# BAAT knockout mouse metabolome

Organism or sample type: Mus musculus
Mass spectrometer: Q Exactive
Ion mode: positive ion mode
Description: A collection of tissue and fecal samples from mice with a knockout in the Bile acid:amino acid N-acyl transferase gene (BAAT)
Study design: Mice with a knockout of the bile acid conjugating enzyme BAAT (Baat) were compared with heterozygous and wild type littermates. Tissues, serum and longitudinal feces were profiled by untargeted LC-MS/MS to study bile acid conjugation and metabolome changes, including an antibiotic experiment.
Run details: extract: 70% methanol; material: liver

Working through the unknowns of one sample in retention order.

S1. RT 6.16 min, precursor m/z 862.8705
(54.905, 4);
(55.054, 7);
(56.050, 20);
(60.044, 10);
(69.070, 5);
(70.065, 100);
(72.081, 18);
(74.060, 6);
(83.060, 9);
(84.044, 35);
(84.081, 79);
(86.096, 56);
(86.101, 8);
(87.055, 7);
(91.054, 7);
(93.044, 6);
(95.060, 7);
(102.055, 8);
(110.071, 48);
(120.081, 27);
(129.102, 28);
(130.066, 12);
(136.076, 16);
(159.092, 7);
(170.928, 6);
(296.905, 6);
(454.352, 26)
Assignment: Small ions: 159.092 C10H11N2+, 130.066 C9H8N+, 110.071 C5H8N3+, 102.055 C4H8NO2+, 95.060 C5H7N2+, 93.044 C5H5N2+, 91.054 C7H7+, 87.055 C3H7N2O+, 86.096 C5H12N+, 84.081 C5H10N+, 84.044 C4H6NO+, 83.060 C4H7N2+, 74.060 C3H8NO+, 72.081 C4H10N+, 70.065 C4H8N+, 69.070 C5H9+, 60.044 C2H6NO+, 56.050 C3H6N+, 55.054 C4H7+. Formula: undetermined. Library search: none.

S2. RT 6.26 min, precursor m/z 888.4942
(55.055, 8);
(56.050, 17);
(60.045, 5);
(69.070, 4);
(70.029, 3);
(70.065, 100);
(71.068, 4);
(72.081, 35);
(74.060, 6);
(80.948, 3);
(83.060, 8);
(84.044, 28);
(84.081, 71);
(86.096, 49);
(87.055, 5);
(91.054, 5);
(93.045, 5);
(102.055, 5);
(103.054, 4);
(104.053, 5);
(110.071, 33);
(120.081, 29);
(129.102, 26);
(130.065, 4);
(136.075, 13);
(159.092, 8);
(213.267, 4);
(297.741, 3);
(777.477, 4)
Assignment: Small ions: 159.092 C10H11N2+, 110.071 C5H8N3+, 93.045 C5H5N2+, 86.096 C5H12N+, 84.081 C5H10N+, 84.044 C4H6NO+, 83.060 C4H7N2+, 74.060 C3H8NO+, 72.081 C4H10N+, 70.065 C4H8N+, 56.050 C3H6N+, 55.055 C4H7+. Formula: undetermined. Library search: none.

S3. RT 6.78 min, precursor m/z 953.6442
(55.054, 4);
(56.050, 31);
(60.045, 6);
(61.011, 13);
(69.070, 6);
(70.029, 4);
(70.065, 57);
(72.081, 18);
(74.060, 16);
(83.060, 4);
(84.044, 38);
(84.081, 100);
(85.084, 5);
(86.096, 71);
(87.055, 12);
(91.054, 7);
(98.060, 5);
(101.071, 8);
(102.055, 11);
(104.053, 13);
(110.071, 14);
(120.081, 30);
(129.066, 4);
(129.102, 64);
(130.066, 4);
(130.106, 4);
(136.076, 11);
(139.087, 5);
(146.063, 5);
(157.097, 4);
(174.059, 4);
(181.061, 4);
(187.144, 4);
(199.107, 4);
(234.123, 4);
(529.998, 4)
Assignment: Best ion formula, uncertain: C54H94N2NaO6S2+. Another ion of the same compound would help confirm this. Estimated probability 0.61.
Peak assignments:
  199.107 C9H15N2O3+
  187.144 C9H19N2O2+
  157.097 C7H13N2O2+
  146.063 C6H12NOS+
  139.087 C7H11N2O+
  104.053 C4H10NS+
  102.055 C4H8NO2+
  101.071 C4H9N2O+
  98.060 C5H8NO+
  91.054 C7H7+
  87.055 C3H7N2O+
  86.096 C5H12N+
  84.081 C5H10N+
  84.044 C4H6NO+
  83.060 C4H7N2+
  74.060 C3H8NO+
  72.081 C4H10N+
  70.065 C4H8N+
  70.029 C3H4NO+
  69.070 C5H9+
  61.011 C2H5S+
  60.045 C2H6NO+
  56.050 C3H6N+
  55.054 C4H7+

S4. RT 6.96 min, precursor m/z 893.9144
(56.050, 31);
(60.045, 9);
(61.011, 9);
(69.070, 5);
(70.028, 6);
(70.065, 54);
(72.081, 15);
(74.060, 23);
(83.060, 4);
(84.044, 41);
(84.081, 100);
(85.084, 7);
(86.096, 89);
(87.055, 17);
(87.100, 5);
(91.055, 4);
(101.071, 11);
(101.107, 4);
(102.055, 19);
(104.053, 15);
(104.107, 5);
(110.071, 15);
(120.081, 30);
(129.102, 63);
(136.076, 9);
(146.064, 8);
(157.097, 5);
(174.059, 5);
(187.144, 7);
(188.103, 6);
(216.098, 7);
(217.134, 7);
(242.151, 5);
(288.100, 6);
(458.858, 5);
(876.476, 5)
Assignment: Small ions: 110.071 C5H8N3+, 102.055 C4H8NO2+, 101.071 C4H9N2O+, 87.055 C3H7N2O+, 86.096 C5H12N+, 84.081 C5H10N+, 84.044 C4H6NO+, 74.060 C3H8NO+, 72.081 C4H10N+, 70.065 C4H8N+, 70.028 C3H4NO+, 69.070 C5H9+, 60.045 C2H6NO+, 56.050 C3H6N+. Formula: undetermined. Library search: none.

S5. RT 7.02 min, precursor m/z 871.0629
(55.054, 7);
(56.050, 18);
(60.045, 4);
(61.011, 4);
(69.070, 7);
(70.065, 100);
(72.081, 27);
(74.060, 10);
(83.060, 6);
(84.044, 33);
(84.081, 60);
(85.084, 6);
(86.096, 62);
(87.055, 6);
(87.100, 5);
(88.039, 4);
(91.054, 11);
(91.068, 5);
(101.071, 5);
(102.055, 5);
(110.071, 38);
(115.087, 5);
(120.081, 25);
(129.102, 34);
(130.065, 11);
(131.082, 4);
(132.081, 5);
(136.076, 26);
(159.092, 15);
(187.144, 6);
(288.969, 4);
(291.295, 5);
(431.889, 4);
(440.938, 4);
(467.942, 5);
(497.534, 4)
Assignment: Small ions: 159.092 C10H11N2+, 130.065 C9H8N+, 110.071 C5H8N3+, 91.054 C7H7+, 87.055 C3H7N2O+, 86.096 C5H12N+, 84.081 C5H10N+, 84.044 C4H6NO+, 83.060 C4H7N2+, 74.060 C3H8NO+, 72.081 C4H10N+, 70.065 C4H8N+, 69.070 C5H9+, 56.050 C3H6N+, 55.054 C4H7+. Formula: undetermined. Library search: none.
